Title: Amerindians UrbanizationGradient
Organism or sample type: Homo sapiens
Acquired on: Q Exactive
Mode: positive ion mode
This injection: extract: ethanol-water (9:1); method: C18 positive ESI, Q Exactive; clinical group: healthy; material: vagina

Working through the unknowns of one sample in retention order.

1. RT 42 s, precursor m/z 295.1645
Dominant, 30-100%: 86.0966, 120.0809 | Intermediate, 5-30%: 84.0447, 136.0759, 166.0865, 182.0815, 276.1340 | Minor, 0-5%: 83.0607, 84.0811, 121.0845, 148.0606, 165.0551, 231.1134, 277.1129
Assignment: Tentatively H-Leu-Tyr-OH, CC(C)CC(N)C(=O)NC(Cc1ccc(O)cc1)C(=O)O or a related isomer (C15H22N2O4, [M+H]+). Class: Carboxylic acids and derivatives.
Annotated peaks: 83.0607 C4H7N2+ | 84.0447 C4H6NO+ | 86.0966 C5H12N+ | 120.0809 C8H10N+ | 136.0759 C8H10NO+ | 148.0606 C5H10NO4+ | 165.0551 C9H9O3+ | 166.0865 C9H12NO2+ | 182.0815 C9H12NO3+ | 231.1134 C13H15N2O2+ (C2H8O2 lost)
Structure candidates for C15H22N2O4 [M+H]+, most likely first: H-Leu-Tyr-OH, CC(C)CC(N)C(=O)NC(Cc1ccc(O)cc1)C(=O)O (55%) | Ile-Tyr, CCC(C)C(N)C(=O)NC(Cc1ccc(O)cc1)C(=O)O (11%) | something else (34%)

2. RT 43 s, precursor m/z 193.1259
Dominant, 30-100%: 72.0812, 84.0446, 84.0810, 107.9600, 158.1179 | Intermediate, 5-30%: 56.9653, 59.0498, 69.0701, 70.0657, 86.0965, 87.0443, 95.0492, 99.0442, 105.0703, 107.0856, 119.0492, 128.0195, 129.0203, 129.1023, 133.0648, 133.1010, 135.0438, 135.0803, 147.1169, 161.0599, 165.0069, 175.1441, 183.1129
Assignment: By mass alone: 59.0498 C3H7O+. Formula: undetermined. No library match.

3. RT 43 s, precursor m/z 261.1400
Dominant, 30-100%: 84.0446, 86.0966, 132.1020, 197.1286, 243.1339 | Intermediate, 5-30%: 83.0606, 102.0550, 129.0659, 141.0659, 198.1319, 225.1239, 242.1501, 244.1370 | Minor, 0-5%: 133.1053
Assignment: By mass alone: 141.0659 C6H9N2O2+, 129.0659 C5H9N2O2+, 102.0550 C4H8NO2+, 86.0966 C5H12N+, 84.0446 C4H6NO+, 83.0606 C4H7N2+. Formula: undetermined. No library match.

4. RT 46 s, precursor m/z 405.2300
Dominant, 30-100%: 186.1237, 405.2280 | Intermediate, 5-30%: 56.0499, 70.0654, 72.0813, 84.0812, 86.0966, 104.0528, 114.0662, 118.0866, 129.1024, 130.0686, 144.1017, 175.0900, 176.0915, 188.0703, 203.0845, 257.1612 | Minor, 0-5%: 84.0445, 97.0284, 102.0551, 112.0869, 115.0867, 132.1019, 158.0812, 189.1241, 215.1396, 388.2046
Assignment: Neutral losses: NH3 to 388.2046. By mass alone: 118.0866 C5H12NO2+, 115.0867 C5H11N2O+, 112.0869 C5H10N3+, 102.0551 C4H8NO2+, 86.0966 C5H12N+, 84.0812 C5H10N+, 84.0445 C4H6NO+, 72.0813 C4H10N+, 70.0654 C4H8N+, 56.0499 C3H6N+. Formula: undetermined. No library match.

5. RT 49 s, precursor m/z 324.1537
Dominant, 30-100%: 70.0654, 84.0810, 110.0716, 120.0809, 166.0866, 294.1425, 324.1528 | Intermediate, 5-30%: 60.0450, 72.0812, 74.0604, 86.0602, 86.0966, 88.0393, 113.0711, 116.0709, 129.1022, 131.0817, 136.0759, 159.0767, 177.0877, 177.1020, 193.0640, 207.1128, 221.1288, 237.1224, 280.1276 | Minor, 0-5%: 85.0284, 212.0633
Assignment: Neutral losses: CH2O to 294.1425. By mass alone: 131.0817 C5H11N2O2+, 120.0809 C8H10N+, 116.0709 C5H10NO2+, 113.0711 C5H9N2O+, 88.0393 C3H6NO2+, 86.0966 C5H12N+, 86.0602 C4H8NO+, 84.0810 C5H10N+, 74.0604 C3H8NO+, 72.0812 C4H10N+, 70.0654 C4H8N+, 60.0450 C2H6NO+. Formula: undetermined. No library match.

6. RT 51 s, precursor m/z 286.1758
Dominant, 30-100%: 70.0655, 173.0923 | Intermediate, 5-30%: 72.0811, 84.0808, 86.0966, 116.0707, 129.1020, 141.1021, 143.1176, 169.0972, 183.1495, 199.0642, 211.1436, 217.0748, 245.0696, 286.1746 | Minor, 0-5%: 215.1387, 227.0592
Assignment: Tentatively Ile-Pro-Gly, CCC(C)C(N)C(=O)N1CCCC1C(=O)NCC(=O)O or a related isomer (C13H23N3O4, [M+H]+).
Annotated peaks: 70.0655 C4H8N+ | 72.0811 C4H10N+ | 84.0808 C5H10N+ | 86.0966 C5H12N+ | 116.0707 C5H10NO2+ | 129.1020 C6H13N2O+ | 141.1021 C7H13N2O+ | 143.1176 C7H15N2O+ | 169.0972 C8H13N2O2+ | 173.0923 C7H13N2O3+ | 183.1495 C10H19N2O+ | 211.1436 C11H19N2O2+ (C2H5NO2 lost) | 215.1387 C10H19N2O3+ (C3H5NO lost) | 286.1746 C13H24N3O4+ precursor
Structure candidates for C13H23N3O4 [M+H]+, most likely first: Leu-Pro-Gly, CC(C)CC(N)C(=O)N1CCCC1C(=O)NCC(=O)O (30%) | Ile-Pro-Gly, CCC(C)C(N)C(=O)N1CCCC1C(=O)NCC(=O)O (10%) | something else (60%)

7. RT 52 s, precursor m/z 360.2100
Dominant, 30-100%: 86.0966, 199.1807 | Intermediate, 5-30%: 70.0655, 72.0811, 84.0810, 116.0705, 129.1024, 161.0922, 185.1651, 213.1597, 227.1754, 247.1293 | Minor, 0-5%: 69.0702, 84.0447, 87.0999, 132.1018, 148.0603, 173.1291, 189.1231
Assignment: By mass alone: 161.0922 C6H13N2O3+, 116.0705 C5H10NO2+, 86.0966 C5H12N+, 84.0810 C5H10N+, 72.0811 C4H10N+, 70.0655 C4H8N+. Formula: undetermined. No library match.

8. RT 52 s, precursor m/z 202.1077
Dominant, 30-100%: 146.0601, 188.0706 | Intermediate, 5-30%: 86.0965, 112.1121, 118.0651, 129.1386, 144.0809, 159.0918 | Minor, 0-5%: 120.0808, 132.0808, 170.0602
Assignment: The ion is C9H16NO4+. This scan alone may not settle the call. Much of the strong signal is not assigned to this ion.

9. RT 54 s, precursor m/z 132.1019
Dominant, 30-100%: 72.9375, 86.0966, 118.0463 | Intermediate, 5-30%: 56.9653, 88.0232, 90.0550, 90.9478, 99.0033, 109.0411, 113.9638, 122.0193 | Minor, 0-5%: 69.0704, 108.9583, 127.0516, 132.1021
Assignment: C6H14NO2+; most likely C6H13NO2 as [M+H]+. No structure assigned. Much of the strong signal is not assigned to this ion.

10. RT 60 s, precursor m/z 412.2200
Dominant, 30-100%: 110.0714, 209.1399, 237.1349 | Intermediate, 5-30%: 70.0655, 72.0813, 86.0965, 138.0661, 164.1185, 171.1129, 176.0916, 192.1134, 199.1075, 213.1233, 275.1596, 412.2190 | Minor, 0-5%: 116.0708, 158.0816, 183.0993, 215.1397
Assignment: Neutral losses: C8H13NO5 to 209.1399. By mass alone: 138.0661 C6H8N3O+, 86.0965 C5H12N+, 72.0813 C4H10N+, 70.0655 C4H8N+. Formula: undetermined. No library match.

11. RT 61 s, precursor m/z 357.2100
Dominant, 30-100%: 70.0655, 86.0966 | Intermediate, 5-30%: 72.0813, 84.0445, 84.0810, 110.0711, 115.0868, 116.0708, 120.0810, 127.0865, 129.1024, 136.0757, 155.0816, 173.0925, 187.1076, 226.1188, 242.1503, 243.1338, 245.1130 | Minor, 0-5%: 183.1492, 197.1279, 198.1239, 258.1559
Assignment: By mass alone: 120.0810 C8H10N+, 116.0708 C5H10NO2+, 115.0868 C5H11N2O+, 110.0711 C5H8N3+, 86.0966 C5H12N+, 84.0810 C5H10N+, 84.0445 C4H6NO+, 72.0813 C4H10N+, 70.0655 C4H8N+. Formula: undetermined. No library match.

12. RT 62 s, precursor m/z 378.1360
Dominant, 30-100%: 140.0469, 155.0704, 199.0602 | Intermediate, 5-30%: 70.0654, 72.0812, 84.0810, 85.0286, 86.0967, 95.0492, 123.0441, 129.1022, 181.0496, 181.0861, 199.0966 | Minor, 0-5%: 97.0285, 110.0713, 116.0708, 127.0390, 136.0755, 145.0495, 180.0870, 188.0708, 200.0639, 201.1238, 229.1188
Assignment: By mass alone: 86.0967 C5H12N+, 85.0286 C4H5O2+, 84.0810 C5H10N+, 72.0812 C4H10N+, 70.0654 C4H8N+. Formula: undetermined. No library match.

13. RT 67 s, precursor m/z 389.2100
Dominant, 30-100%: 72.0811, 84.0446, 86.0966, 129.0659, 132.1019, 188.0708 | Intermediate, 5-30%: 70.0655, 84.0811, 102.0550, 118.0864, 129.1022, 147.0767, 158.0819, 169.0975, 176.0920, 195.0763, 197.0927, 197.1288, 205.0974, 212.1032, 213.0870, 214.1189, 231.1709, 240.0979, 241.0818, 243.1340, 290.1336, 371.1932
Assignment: By mass alone: 158.0819 C7H12NO3+, 147.0767 C5H11N2O3+, 129.0659 C5H9N2O2+, 118.0864 C5H12NO2+, 102.0550 C4H8NO2+, 86.0966 C5H12N+, 84.0811 C5H10N+, 84.0446 C4H6NO+, 72.0811 C4H10N+, 70.0655 C4H8N+. Candidate ion formulas, none certain: C18H33N2O5S+ (score 0.19, explains 100%). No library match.

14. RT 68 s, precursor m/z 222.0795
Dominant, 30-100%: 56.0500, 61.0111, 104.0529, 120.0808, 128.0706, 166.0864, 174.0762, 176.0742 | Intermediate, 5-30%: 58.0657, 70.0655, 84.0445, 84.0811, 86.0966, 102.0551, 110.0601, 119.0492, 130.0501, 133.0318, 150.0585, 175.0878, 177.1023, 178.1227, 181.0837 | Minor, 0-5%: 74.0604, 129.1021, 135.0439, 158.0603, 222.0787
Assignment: [M+H]+ of C8H15NO4S, probably N-lactoyl-Methionine, CSCCC(NC(=O)C(C)O)C(=O)O. Class: Carboxylic acids and derivatives.
Annotated peaks: 56.0500 C3H6N+ | 58.0657 C3H8N+ | 61.0111 C2H5S+ | 70.0655 C4H8N+ | 84.0445 C4H6NO+ | 84.0811 C5H10N+ | 86.0966 C5H12N+ | 102.0551 C4H8NO2+ | 104.0529 C4H10NS+ | 110.0601 C6H8NO+ | 119.0492 C8H7O+ | 120.0808 C8H10N+ | 128.0706 C6H10NO2+ (C2H6O2S lost) | 130.0501 C5H8NO3+ (C3H8OS lost) | 133.0318 C5H9O2S+ (*C(CCSC)C(=O)O) | 150.0585 C5H12NO2S+ (*NC(CCSC)C(=O)O) | 174.0762 C7H12NO4+ (CH4S lost) | 176.0742 C7H14NO2S+ (CH2O2 lost) | 222.0787 C8H16NO4S+ precursor
Structure candidates for C8H15NO4S [M+H]+, most likely first: N-lactoyl-Methionine, CSCCC(NC(=O)C(C)O)C(=O)O (74%) | something else (26%)

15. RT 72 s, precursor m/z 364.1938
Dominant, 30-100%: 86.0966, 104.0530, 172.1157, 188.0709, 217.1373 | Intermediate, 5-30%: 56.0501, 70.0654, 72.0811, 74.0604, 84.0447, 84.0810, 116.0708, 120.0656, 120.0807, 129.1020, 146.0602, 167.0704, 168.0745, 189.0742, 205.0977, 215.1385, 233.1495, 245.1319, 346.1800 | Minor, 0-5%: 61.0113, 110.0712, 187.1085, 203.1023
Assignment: By mass alone: 120.0807 C8H10N+, 120.0656 C4H10NO3+, 116.0708 C5H10NO2+, 86.0966 C5H12N+, 84.0810 C5H10N+, 84.0447 C4H6NO+, 74.0604 C3H8NO+, 72.0811 C4H10N+, 70.0654 C4H8N+, 56.0501 C3H6N+. Formula: undetermined. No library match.
